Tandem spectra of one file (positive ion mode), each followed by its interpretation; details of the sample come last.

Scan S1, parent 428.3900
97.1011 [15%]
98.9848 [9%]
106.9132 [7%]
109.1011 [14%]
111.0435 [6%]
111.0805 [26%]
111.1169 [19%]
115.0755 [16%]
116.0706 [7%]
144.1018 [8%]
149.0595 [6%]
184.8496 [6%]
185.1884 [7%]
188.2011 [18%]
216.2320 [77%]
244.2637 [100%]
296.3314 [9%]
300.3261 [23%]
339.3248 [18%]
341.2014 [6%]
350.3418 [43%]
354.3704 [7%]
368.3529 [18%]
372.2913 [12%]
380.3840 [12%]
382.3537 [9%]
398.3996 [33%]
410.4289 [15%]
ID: Formula candidates: C29H50NO+ (59% of fragment height). Small ions: 116.0706 C5H10NO2+, 111.1169 C8H15+, 109.1011 C8H13+, 97.1011 C7H13+. RT 2107 s.

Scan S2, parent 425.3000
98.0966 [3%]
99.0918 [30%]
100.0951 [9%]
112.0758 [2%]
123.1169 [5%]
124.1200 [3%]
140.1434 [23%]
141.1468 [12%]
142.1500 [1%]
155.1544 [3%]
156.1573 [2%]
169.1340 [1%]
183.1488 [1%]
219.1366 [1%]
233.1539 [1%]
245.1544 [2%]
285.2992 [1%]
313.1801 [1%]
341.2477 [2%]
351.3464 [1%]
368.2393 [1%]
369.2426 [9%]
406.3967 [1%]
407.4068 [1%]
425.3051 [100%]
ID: Small ions: 155.1544 C9H19N2+, 140.1434 C9H18N+, 123.1169 C9H15+, 99.0918 C5H11N2+, 98.0966 C6H12N+. RT 2072 s.

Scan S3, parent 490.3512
95.0858 [30%] (C7H11+)
97.1021 [16%] (C7H13+)
109.1015 [39%] (C8H13+)
121.1010 [15%] (C9H13+)
123.1168 [42%] (C9H15+)
125.0958 [17%] (C8H13O+)
149.0594 [12%] (C9H9O2+)
149.0954 [10%] (C10H13O+)
149.1335 [15%] (C11H17+)
151.1480 [24%] (C11H19+)
153.0912 [10%] (C9H13O2+)
163.1117 [14%] (C11H15O+)
179.1066 [11%] (C11H15O2+)
191.1065 [50%] (C12H15O2+)
203.1068 [48%] (C13H15O2+)
217.1216 [11%] (C14H17O2+)
272.2932 [16%]
287.1638 [49%] (C18H23O3+)
305.1738 [11%] (C18H25O4+)
324.3257 [17%] (C21H42NO+)
416.2430 [12%]
431.3860 [27%]
433.2854 [13%]
433.4040 [100%]
434.2475 [23%]
472.3065 [13%]
472.4049 [16%]
472.4574 [57%]
ID: Tentative composition C29H48NO5+. This scan alone may not settle the call. Estimated probability 0.66. RT 2089 s.

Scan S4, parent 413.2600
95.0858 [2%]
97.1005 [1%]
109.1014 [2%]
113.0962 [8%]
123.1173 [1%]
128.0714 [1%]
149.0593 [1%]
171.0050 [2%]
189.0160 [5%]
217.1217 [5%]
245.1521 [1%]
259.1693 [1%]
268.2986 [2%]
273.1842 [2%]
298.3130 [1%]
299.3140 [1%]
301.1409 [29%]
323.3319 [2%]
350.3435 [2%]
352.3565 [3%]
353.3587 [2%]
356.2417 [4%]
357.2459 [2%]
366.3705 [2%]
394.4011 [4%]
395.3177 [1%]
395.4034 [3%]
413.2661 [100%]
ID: Small ions: 109.1014 C8H13+, 95.0858 C7H11+. RT 2101 s.

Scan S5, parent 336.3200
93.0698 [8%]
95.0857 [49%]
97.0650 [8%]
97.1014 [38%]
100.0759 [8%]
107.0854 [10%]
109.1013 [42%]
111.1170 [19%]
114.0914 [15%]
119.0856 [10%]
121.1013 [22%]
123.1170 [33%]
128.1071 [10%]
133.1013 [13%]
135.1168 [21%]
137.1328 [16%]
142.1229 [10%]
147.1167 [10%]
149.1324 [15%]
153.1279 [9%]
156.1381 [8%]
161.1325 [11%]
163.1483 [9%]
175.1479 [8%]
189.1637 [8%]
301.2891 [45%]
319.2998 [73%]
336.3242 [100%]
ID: Small ions: 135.1168 C10H15+, 133.1013 C10H13+, 123.1170 C9H15+, 121.1013 C9H13+, 119.0856 C9H11+, 111.1170 C8H15+, 109.1013 C8H13+, 107.0854 C8H11+, 97.1014 C7H13+, 95.0857 C7H11+, 93.0698 C7H9+. RT 2093 s.

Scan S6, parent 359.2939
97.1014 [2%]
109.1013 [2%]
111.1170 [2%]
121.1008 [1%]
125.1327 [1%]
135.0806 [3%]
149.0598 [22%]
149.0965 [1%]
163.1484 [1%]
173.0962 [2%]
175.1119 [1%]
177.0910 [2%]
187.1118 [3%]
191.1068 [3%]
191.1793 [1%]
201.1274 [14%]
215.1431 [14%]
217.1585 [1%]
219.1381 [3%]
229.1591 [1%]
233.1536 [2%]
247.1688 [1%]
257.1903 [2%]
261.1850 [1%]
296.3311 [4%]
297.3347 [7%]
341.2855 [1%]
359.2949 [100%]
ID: Formula candidates: C24H39O2+ (88% of fragment height). Under C24H39O2+: main product ions: 341.2855 C24H37O+, 261.1850 C17H25O2+, 257.1903 C18H25O+, 247.1688 C16H23O2+, 233.1536 C15H21O2+, 229.1591 C16H21O+, 219.1381 C14H19O2+, 217.1585 C15H21O+, 215.1431 C15H19O+, 201.1274 C14H17O+, 191.1793 C14H23+, 191.1068 C12H15O2+, 187.1118 C13H15O+, 177.0910 C11H13O2+, 175.1119 C12H15O+, 173.0962 C12H13O+, 163.1484 C12H19+, 149.0965 C10H13O+, 149.0598 C9H9O2+, 135.0806 C9H11O+, 125.1327 C9H17+, 121.1008 C9H13+, 111.1170 C8H15+, 109.1013 C8H13+, 97.1014 C7H13+. RT 2065 s.

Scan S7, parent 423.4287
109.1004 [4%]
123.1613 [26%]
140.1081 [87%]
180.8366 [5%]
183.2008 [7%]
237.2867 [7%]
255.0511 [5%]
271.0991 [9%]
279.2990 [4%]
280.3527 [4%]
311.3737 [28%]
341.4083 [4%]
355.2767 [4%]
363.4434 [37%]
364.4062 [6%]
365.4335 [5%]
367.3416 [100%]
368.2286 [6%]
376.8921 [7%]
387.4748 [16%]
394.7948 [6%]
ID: Tentative composition C27H55N2O+. This scan alone may not settle the call. Some main peaks are unassigned, so the spectrum may be mixed. RT 2110 s.

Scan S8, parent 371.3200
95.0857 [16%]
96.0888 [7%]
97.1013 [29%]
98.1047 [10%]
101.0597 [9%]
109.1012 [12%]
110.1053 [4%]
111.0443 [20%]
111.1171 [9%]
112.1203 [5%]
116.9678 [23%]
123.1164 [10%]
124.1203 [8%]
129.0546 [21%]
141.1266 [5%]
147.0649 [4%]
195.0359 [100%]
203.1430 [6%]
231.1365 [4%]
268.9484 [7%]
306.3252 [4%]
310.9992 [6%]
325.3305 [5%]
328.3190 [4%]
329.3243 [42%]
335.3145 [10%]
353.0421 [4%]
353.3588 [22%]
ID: Small ions: 123.1164 C9H15+, 111.1171 C8H15+, 109.1012 C8H13+, 97.1013 C7H13+, 95.0857 C7H11+. RT 2096 s.

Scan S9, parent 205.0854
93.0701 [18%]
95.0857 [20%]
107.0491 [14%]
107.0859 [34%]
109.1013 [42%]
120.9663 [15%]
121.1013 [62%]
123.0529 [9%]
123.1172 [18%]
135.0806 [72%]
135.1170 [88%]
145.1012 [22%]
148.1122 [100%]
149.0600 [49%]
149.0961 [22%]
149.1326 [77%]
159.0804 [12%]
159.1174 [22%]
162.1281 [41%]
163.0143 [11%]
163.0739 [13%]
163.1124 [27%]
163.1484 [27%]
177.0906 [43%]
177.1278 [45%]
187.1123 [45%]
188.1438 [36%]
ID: Ion formula C12H13O3+; adduct and structure open. May be an in-source fragment. RT 2063 s.

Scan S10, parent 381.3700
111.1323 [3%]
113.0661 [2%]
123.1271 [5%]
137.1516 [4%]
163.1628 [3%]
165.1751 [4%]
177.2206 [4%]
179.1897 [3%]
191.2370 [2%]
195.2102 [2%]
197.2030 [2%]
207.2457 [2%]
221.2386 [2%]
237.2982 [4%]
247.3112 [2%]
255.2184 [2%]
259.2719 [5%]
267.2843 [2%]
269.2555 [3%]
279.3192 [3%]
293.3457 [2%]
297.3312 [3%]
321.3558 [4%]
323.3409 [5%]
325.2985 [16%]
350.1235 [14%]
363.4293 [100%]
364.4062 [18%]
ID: Tentative composition C25H49O2+. This scan alone may not settle the call. Some main peaks are unassigned, so the spectrum may be mixed. RT 2061 s.

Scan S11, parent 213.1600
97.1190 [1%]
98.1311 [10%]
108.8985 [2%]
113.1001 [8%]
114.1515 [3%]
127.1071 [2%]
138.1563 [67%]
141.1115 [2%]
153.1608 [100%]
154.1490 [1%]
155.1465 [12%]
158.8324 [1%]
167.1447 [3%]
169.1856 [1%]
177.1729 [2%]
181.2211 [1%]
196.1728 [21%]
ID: Ion formula C11H21N2O2+; adduct and structure open. This scan alone may not settle the call. Some main peaks are unassigned, so the spectrum may be mixed. RT 2103 s.

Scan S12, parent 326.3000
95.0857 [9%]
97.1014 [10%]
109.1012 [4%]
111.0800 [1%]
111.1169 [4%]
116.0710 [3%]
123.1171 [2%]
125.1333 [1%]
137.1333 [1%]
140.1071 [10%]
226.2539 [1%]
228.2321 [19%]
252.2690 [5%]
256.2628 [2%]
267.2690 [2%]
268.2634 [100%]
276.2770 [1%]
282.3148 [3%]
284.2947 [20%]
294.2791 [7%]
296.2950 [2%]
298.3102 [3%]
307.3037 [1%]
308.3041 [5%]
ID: Small ions: 97.1014 C7H13+, 95.0857 C7H11+. RT 2082 s.

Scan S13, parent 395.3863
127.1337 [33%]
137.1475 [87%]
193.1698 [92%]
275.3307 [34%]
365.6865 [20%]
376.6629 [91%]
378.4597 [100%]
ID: Ion formula C26H51O2+; adduct and structure open. This scan alone may not settle the call. Some main peaks are unassigned, so the spectrum may be mixed. RT 2099 s.

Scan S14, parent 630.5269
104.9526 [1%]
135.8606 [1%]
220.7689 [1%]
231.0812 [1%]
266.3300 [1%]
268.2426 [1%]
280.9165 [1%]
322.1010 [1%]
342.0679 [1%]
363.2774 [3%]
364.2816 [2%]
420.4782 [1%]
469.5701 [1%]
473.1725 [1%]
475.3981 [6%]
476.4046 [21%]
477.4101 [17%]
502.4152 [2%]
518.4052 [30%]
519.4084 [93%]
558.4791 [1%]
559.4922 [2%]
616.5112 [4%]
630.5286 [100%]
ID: Reads as inorganic or metal-containing ion. This scan alone may not settle the call. Estimated probability 0.66. RT 2099 s.

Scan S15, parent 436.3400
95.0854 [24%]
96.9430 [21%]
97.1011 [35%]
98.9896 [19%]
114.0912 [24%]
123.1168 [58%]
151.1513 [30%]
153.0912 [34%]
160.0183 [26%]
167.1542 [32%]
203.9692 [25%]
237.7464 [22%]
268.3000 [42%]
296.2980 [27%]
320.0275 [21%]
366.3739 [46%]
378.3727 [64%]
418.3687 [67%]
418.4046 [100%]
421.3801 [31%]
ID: Ion formula C26H46NO4+; adduct and structure open. This scan alone may not settle the call. RT 2096 s.

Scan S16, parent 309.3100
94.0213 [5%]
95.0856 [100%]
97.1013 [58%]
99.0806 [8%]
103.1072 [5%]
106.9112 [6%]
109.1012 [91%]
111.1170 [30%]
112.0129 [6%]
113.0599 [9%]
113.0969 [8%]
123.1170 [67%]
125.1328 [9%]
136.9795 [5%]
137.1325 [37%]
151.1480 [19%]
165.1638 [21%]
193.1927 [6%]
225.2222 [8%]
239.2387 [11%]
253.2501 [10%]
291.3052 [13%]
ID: Small ions: 109.1012 C8H13+, 97.1013 C7H13+, 95.0856 C7H11+. RT 2107 s.

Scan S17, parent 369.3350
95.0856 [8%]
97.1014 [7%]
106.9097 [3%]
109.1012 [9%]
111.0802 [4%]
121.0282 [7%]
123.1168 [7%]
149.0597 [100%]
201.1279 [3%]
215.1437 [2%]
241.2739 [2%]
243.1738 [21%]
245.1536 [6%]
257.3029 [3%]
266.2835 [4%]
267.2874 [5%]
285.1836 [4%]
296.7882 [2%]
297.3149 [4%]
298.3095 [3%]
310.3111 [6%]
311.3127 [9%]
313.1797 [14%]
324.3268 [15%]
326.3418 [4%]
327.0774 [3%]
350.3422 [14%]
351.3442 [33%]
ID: Small ions: 123.1168 C9H15+, 109.1012 C8H13+, 97.1014 C7H13+, 95.0856 C7H11+. RT 2076 s.

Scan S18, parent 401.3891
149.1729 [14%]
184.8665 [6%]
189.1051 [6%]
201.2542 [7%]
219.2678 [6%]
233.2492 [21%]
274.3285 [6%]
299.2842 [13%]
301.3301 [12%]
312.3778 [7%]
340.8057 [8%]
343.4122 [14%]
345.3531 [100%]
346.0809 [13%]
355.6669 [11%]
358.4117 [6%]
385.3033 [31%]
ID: Ion formula C27H49N2+; adduct and structure open. This scan alone may not settle the call. Some main peaks are unassigned, so the spectrum may be mixed. RT 2070 s.

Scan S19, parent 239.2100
95.0857 [2%]
98.0965 [13%] (C6H12N+)
100.1123 [1%]
107.0858 [1%]
116.9680 [2%]
121.1013 [1%]
124.1121 [14%] (C8H14N+)
125.0961 [14%] (C8H13O+)
126.1277 [6%] (C8H16N+)
127.1310 [4%]
137.1325 [1%]
138.1278 [12%] (C9H16N+)
139.1118 [18%] (C9H15O+)
139.1230 [4%] (C8H15N2+)
140.1077 [1%]
140.1264 [3%]
140.1436 [2%]
156.1383 [3%]
164.1434 [15%] (C11H18N+ (C3H9NO lost))
165.1276 [3%] (C11H17O+ (C3H10N2 lost))
178.1590 [5%] (C12H20N+ (C2H7NO lost))
179.1443 [2%]
182.1538 [68%] (C11H20NO+ (C3H7N lost))
196.1695 [21%] (C12H22NO+ (C2H5N lost))
221.2014 [10%] (C14H25N2+ (H2O lost))
222.1851 [24%] (C14H24NO+ (NH3 lost))
237.1967 [1%]
239.2117 [100%] (precursor)
ID: Ion C14H27N2O+, likely [M+H]+ of C14H26N2O; structure open. Estimated probability 0.71. RT 2064 s.

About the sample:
Source: Homo sapiens
Mass spectrometer: LTQ Orbitrap Velos
Preparation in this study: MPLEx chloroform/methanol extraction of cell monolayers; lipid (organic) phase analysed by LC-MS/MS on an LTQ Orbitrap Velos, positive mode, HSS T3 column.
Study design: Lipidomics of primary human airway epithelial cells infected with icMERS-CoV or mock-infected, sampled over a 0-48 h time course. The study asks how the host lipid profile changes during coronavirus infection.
Time: 12 h
Treatment: icMERS-CoV infection
Material: primary human airway epithelial cells
Method: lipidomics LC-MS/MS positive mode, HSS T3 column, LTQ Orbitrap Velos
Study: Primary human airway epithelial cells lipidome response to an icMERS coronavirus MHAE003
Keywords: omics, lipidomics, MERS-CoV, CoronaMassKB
